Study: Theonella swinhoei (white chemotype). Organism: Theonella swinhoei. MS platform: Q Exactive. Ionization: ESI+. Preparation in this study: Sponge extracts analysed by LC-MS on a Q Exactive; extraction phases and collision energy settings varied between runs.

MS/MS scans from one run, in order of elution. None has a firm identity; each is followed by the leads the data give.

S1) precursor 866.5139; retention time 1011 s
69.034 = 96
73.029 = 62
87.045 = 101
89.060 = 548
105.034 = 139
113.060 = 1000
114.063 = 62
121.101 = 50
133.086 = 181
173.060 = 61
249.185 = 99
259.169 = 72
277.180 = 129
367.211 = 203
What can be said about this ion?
By mass alone: 113.060 C6H9O2+, 89.060 C4H9O2+, 87.045 C4H7O2+, 73.029 C3H5O2+, 69.034 C4H5O+. No confident formula. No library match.

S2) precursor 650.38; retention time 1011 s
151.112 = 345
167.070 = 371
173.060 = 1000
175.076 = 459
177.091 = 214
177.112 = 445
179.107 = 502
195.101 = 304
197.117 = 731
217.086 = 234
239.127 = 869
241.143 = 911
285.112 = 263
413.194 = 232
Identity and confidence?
No confident formula. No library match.

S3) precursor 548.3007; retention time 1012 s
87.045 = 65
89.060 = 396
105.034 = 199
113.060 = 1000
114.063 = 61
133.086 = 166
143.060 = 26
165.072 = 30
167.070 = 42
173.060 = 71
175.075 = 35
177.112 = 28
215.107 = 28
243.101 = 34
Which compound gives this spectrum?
By mass alone: 113.060 C6H9O2+, 89.060 C4H9O2+, 87.045 C4H7O2+. No confident formula. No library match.

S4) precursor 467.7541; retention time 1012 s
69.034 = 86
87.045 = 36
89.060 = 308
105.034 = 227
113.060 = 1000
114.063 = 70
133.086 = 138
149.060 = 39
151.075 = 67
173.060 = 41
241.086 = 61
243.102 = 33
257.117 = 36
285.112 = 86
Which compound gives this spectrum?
By mass alone: 113.060 C6H9O2+, 89.060 C4H9O2+, 69.034 C4H5O+. No confident formula. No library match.

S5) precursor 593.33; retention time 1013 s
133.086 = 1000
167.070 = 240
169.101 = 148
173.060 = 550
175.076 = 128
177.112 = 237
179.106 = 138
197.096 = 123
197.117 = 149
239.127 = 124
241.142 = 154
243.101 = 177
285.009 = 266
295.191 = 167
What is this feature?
By mass alone: 169.101 C13H13+. No confident formula. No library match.

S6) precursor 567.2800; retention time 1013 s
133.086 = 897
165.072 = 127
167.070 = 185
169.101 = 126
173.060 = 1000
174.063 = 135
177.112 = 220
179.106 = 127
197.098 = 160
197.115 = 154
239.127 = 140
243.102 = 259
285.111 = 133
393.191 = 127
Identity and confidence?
By mass alone: 169.101 C13H13+. No confident formula. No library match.

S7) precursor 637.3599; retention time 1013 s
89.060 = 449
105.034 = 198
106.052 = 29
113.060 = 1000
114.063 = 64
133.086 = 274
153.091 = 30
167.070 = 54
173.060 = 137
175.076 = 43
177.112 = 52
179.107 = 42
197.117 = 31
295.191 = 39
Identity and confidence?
By mass alone: 113.060 C6H9O2+, 89.060 C4H9O2+. No confident formula. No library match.

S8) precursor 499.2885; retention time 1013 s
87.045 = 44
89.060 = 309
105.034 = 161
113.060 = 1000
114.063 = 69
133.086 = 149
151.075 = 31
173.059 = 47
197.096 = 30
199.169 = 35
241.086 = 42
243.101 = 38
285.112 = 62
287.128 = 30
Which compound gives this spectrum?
By mass alone: 113.060 C6H9O2+, 89.060 C4H9O2+. No confident formula. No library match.

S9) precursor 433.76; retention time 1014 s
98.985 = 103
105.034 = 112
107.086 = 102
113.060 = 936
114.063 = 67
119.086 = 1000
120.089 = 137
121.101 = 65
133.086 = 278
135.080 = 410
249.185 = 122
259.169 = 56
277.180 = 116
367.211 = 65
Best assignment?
By mass alone: 121.101 C9H13+, 119.086 C9H11+, 113.060 C6H9O2+, 107.086 C8H11+. No confident formula. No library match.

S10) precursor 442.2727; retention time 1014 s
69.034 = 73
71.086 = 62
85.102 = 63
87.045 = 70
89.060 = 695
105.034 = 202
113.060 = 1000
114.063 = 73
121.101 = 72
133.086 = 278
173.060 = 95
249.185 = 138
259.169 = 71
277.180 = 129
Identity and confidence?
By mass alone: 121.101 C9H13+, 113.060 C6H9O2+, 89.060 C4H9O2+, 87.045 C4H7O2+, 85.102 C6H13+, 71.086 C5H11+, 69.034 C4H5O+. No confident formula. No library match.

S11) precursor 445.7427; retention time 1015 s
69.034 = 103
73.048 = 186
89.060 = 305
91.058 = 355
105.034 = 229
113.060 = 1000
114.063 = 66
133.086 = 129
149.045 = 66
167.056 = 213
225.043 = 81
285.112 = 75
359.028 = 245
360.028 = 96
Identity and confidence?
By mass alone: 113.060 C6H9O2+, 89.060 C4H9O2+, 69.034 C4H5O+. No confident formula. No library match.

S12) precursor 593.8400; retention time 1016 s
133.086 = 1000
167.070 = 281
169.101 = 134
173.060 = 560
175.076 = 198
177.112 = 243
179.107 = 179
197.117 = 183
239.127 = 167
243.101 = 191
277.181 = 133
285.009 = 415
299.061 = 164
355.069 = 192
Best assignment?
By mass alone: 169.101 C13H13+. No confident formula. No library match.

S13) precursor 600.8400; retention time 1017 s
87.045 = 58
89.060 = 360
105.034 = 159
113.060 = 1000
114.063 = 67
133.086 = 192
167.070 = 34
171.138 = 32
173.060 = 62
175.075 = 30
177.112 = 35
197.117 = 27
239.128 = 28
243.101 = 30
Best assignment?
By mass alone: 113.060 C6H9O2+, 89.060 C4H9O2+, 87.045 C4H7O2+. No confident formula. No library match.

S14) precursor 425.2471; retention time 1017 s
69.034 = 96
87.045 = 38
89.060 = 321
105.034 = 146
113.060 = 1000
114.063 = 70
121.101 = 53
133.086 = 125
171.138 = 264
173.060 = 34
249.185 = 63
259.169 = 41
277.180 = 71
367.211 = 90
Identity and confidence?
By mass alone: 121.101 C9H13+, 113.060 C6H9O2+, 89.060 C4H9O2+, 69.034 C4H5O+. No confident formula. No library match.

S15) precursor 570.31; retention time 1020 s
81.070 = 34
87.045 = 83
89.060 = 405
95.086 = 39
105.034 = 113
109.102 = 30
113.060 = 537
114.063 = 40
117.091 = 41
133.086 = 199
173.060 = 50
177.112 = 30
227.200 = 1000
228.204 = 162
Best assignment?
By mass alone: 113.060 C6H9O2+, 89.060 C4H9O2+, 87.045 C4H7O2+. No confident formula. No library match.
